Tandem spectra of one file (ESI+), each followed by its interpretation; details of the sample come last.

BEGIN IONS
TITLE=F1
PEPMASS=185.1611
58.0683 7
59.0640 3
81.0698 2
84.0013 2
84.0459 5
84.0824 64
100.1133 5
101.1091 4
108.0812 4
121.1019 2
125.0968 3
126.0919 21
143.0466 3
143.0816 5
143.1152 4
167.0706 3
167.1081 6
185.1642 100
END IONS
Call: No confident match or formula. Retention time: 16.5 min.

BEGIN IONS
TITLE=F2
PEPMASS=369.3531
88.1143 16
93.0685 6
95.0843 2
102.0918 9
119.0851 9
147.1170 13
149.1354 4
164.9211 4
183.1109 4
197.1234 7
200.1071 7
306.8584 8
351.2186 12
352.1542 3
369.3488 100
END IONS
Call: By mass alone: 147.1170 C11H15+, 119.0851 C9H11+, 102.0918 C5H12NO+. Retention time: 17.9 min.

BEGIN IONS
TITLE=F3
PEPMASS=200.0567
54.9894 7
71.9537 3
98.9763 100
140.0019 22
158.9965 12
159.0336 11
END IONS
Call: Reads as calcium adduct ion (CaC7H14NO3+). Estimated probability 0.58. Retention time: 11.7 min.

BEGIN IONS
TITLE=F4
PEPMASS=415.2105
88.1136 16
89.1157 8
95.0895 3
117.0702 4 C9H9+
119.0850 68 C9H11+
133.0622 3
135.0792 7
142.0861 4
281.1389 5 C15H21O5+
295.1404 6
352.8974 6
373.1894 4
380.3197 3
397.2009 5 C24H29O5+ loss of H2O
397.3095 4
398.2680 6
398.3226 4
415.2089 100 C24H31O6+ (precursor)
END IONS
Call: Best ion formula, uncertain: C24H31O6+. Estimated probability 0.55. Retention time: 17.9 min.
Chance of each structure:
21% Dimethyldibenzylidene sorbitol, Cc1ccc(C2OC3COC(c4ccc(C)c(C)c4)OC3C(C(O)CO)O2)cc1C as [M+H]+
11% CCc1ccc(C2OC3COC(c4ccc(CC)cc4)OC3C(C(O)CO)O2)cc1 as [M+H]+
4% Schizandrin, COc1cc2c(c(OC)c1OC)-c1c(cc(OC)c(OC)c1OC)CC(C)(O)C(C)C2 as [M+H-H2O]+
64% other

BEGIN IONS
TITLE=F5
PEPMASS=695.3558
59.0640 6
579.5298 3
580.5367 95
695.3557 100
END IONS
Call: Best ion formula, uncertain: C35H57N2O8P2+. Another ion of the same compound would help confirm this. Retention time: 17.8 min.

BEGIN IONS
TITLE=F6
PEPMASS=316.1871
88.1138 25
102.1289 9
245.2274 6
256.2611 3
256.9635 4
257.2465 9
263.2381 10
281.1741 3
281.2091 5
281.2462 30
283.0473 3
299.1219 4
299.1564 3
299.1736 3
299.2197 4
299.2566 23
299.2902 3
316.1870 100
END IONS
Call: By mass alone: 102.1289 C6H16N+. Retention time: 16.3 min.

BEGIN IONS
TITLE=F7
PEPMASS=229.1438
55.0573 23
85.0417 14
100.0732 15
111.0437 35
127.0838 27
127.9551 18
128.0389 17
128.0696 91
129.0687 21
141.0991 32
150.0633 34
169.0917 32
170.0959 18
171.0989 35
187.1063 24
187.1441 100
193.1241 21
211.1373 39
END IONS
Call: Neutral losses: 2 H2O to 193.1241. By mass alone: 170.0959 C12H12N+. Retention time: 18.0 min.

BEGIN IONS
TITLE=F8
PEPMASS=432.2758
88.1135 13
89.0614 5
102.1285 7
119.0858 14 C9H11+
133.0862 12 C6H13O3+
135.0805 6 C9H11O+
177.1104 4
221.1402 2
281.1397 3
327.2019 2 C14H31O8+
371.2267 3 C16H35O9+ loss of C2H7NO
397.3053 7
415.2120 33
415.2525 50 C18H39O10+ loss of NH3
415.2939 2
415.3249 5
432.2810 100 C18H42NO10+ (precursor)
END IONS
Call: Best ion formula, uncertain: C18H42NO10+. This spectrum alone may not be enough to confirm it. Estimated probability 0.55. Retention time: 14.3 min.
Chance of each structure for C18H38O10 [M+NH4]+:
41% Nonaethylene glycol, OCCOCCOCCOCCOCCOCCOCCOCCOCCO
59% other

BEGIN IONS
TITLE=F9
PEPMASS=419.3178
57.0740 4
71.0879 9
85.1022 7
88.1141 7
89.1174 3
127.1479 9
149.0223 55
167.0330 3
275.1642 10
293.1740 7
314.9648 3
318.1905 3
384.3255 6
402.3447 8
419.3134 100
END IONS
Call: By mass alone: 127.1479 C9H19+, 85.1022 C6H13+. Retention time: 13.2 min.

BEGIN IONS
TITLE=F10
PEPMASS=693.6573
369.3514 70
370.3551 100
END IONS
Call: Best ion formula, uncertain: C48H85O2+. Retention time: 10.7 min.

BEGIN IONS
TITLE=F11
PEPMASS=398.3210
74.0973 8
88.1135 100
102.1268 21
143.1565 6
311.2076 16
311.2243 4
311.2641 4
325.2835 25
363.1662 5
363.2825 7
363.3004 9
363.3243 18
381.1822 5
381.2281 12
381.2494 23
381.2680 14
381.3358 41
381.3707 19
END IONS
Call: By mass alone: 102.1268 C6H16N+, 74.0973 C4H12N+. Retention time: 17.8 min.

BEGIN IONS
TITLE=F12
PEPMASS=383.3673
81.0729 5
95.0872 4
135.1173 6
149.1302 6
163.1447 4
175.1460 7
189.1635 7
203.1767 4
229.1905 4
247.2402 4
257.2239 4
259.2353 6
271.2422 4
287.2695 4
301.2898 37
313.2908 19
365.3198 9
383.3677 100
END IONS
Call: By mass alone: 135.1173 C10H15+. Ranked ion formulas (unconfirmed): C28H47+ (score 0.41, explains 39%). Retention time: 11.0 min.

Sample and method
Source: Homo sapiens
Run details: clinical group: control (non-SIDS death); material: postmortem serum; method: positive mode
Project: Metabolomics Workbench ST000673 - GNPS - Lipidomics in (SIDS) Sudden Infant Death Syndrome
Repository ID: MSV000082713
